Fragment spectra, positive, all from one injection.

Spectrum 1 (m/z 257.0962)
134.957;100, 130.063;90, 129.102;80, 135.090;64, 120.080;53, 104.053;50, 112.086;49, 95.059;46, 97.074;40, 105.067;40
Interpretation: No confident formula. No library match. RT 3.6 min.

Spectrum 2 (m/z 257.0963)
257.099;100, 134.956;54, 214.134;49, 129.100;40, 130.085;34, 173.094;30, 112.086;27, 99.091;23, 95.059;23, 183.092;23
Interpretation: Small ions: 99.091 C5H11N2+. No confident formula. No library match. RT 3.6 min.

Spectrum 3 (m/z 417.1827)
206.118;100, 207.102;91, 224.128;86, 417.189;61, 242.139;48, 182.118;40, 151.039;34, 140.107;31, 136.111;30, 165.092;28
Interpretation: Ion formula probably C18H29N2O9+. RT 3.6 min.
Peak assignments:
- 136.111: C9H14N+
- 140.107: C8H14NO+
- 151.039: C8H7O3+
- 165.092: C10H13O2+
- 182.118: C10H16NO2+
- 206.118: C12H16NO2+
- 207.102: C12H15O3+
- 224.128: C12H18NO3+
- 242.139: C12H20NO4+
- 417.189: C18H29N2O9+ precursor

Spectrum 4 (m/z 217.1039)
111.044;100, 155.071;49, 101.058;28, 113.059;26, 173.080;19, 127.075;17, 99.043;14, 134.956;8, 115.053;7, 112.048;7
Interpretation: Ranked ion formulas (unconfirmed): C10H17O5+ 0.29. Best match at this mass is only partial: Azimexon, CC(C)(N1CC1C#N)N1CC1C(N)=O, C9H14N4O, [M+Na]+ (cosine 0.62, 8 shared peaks). RT 3.6 min.

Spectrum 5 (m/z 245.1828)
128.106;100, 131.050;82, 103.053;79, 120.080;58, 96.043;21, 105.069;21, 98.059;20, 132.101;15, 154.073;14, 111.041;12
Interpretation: No confident formula. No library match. RT 3.6 min.

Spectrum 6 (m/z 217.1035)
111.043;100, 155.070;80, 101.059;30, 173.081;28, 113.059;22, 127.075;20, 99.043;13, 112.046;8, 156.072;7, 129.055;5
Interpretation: Ranked ion formulas (unconfirmed): C10H17O5+ 0.25. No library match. RT 3.7 min.

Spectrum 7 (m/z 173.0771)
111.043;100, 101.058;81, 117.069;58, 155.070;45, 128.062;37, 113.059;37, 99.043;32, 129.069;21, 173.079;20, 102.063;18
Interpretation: C8H13O4+; most likely C8H12O4 as [M+H]+. No structure assigned. RT 3.7 min.
Peak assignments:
- 99.043: C5H7O2+ (C3H6O2 lost)
- 101.058: C5H9O2+ (C3H4O2 lost)
- 111.043: C6H7O2+ (C2H6O2 lost)
- 113.059: C6H9O2+ (C2H4O2 lost)
- 155.070: C8H11O3+ (H2O lost)
- 173.079: C8H13O4+ precursor

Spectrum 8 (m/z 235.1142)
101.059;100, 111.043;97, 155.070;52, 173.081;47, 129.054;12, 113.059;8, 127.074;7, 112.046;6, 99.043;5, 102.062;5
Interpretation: Ion formula probably C9H16N4NaO2+. This ion alone may not settle the call. RT 3.7 min.
Peak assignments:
- 101.059: C5H9O2+
- 111.043: C6H7O2+
- 113.059: C6H9O2+
- 127.074: C7H11O2+

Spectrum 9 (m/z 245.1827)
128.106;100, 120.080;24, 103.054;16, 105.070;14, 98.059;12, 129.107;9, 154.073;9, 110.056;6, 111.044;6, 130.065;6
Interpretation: Ranked ion formulas (unconfirmed): C12H25N2O3+ 0.09. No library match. RT 3.7 min.

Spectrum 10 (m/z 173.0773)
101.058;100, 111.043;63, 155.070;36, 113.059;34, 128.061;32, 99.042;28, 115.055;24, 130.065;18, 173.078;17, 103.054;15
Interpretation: C8H13O4+; most likely C8H12O4 as [M+H]+. No structure assigned. RT 3.7 min.
Peak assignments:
- 99.042: C5H7O2+ (C3H6O2 lost)
- 101.058: C5H9O2+ (C3H4O2 lost)
- 111.043: C6H7O2+ (C2H6O2 lost)
- 113.059: C6H9O2+ (C2H4O2 lost)
- 155.070: C8H11O3+ (H2O lost)
- 173.078: C8H13O4+ precursor

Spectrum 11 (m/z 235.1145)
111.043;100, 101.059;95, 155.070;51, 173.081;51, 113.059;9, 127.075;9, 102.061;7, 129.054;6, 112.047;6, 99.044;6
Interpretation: Ion formula probably C9H16N4NaO2+. This ion alone may not settle the call. RT 3.8 min.
Peak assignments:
- 99.044: C5H7O2+
- 101.059: C5H9O2+
- 111.043: C6H7O2+
- 113.059: C6H9O2+
- 127.075: C7H11O2+

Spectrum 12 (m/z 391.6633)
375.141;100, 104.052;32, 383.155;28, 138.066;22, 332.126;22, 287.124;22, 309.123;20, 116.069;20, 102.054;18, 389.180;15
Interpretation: Small ions: 116.069 C5H10NO2+, 102.054 C4H8NO2+. No confident formula. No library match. RT 3.8 min.

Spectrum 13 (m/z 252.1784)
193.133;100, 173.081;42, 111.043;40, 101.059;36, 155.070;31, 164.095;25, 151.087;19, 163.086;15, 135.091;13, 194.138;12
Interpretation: Ion formula probably C12H22N5O+. A better scan would help confirm this. RT 3.8 min.
Chance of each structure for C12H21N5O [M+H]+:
- CC(C)C1C(=O)C(CCCNC(=N)N)=NC=C1N 12%
- CCC(C)c1ncc(CCCNC(=N)N)[nH]c1=O (in silico) 5%
- Arglecin, CC(C)Cc1ncc(CCCNC(=N)N)[nH]c1=O 4%
- not listed 79%
Peak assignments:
- 135.091: C8H11N2+
- 151.087: C8H11N2O+
- 163.086: C9H11N2O+ (C3H11N3 lost)
- 193.133: C11H17N2O+ (CH5N3 lost)

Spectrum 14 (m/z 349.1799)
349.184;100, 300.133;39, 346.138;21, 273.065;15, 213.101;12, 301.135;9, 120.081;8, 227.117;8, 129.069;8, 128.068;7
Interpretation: No confident formula. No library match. RT 3.8 min.

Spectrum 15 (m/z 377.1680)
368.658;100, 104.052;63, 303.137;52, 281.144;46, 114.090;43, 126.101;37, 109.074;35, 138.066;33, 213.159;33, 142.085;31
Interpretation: No confident formula. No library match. RT 3.8 min.

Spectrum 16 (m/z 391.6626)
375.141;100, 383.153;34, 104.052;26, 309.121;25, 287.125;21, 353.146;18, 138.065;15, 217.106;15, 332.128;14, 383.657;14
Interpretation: No confident formula. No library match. RT 3.8 min.

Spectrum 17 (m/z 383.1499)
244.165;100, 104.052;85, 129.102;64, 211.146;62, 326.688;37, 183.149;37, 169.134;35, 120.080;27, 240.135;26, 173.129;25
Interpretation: No confident formula. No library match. RT 3.9 min.

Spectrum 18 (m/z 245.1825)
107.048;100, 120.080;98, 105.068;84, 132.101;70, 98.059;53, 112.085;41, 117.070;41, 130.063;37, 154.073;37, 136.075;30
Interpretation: Ranked ion formulas (unconfirmed): C12H25N2O3+ 0.09. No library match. RT 4.0 min.

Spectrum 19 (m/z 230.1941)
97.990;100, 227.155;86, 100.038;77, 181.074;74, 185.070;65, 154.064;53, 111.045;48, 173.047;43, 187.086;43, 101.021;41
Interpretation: No confident formula. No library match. RT 4.1 min.

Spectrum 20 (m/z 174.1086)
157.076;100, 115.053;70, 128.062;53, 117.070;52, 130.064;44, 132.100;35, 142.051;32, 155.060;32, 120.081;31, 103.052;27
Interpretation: Mass differences fit C2H2O to 132.100. No confident formula. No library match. RT 4.2 min.

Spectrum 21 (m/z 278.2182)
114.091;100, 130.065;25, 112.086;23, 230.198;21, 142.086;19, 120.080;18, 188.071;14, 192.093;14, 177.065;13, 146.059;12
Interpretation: No confident formula. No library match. RT 4.3 min.

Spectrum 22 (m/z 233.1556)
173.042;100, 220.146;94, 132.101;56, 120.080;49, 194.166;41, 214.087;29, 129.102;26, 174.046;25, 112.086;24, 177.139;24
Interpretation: No confident formula. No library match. RT 4.5 min.

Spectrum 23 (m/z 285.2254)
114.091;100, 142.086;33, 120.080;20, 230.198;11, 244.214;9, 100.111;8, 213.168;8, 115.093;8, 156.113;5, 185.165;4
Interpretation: Small ions: 100.111 C6H14N+. Ranked ion formulas (unconfirmed): C14H29N4O2+ 0.16. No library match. RT 4.6 min.

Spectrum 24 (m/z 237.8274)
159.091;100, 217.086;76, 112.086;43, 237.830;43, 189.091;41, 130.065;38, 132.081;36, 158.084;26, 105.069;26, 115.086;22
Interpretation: No confident formula. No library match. RT 4.6 min.

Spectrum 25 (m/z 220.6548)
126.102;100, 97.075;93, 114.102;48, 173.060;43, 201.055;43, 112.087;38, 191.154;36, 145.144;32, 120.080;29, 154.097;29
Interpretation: No confident formula. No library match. RT 4.6 min.

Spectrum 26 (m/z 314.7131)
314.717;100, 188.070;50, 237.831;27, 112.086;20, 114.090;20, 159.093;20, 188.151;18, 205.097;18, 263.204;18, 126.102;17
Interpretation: No confident formula. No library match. RT 4.7 min.

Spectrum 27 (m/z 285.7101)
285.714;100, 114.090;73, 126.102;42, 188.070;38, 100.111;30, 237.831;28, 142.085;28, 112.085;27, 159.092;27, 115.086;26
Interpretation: No confident formula. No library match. RT 4.7 min.

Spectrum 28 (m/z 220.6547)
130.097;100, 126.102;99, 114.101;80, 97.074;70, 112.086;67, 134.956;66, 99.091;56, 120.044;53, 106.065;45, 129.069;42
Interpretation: No confident formula. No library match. RT 4.7 min.

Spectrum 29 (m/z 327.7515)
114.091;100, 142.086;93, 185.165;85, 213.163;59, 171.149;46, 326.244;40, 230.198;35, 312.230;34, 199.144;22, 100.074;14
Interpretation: No confident formula. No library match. RT 4.8 min.

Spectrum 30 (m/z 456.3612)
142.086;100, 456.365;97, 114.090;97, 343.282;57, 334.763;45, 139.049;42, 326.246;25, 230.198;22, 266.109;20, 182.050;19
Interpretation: No confident formula. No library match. RT 4.9 min.

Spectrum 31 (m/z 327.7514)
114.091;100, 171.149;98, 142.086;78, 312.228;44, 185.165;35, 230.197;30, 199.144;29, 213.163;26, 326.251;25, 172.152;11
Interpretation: No confident formula. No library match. RT 4.9 min.

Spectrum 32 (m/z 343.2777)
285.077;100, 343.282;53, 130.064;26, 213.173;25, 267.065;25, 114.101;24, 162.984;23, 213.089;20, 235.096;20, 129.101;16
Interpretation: Ion formula probably C16H35N6O2+. A better scan would help confirm this. Much of the strong signal is not assigned to this ion. RT 5.0 min.

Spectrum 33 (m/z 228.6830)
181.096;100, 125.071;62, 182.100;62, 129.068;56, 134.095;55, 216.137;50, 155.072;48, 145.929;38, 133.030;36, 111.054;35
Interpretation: No confident formula. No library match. RT 5.1 min.

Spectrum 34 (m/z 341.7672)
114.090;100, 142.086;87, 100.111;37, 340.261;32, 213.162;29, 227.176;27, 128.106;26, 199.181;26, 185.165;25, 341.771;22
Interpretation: Small ions: 100.111 C6H14N+. No confident formula. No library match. RT 5.2 min.

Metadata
Sample origin: Photorhabdus or Xenorhabdus
MS platform: impact
Preparation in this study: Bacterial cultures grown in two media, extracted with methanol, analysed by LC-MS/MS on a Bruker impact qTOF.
This injection: material: bacterial culture extract; extract: methanol; method: Bruker impact qTOF LC-MS/MS
Study: PhotoXeno Thai screen
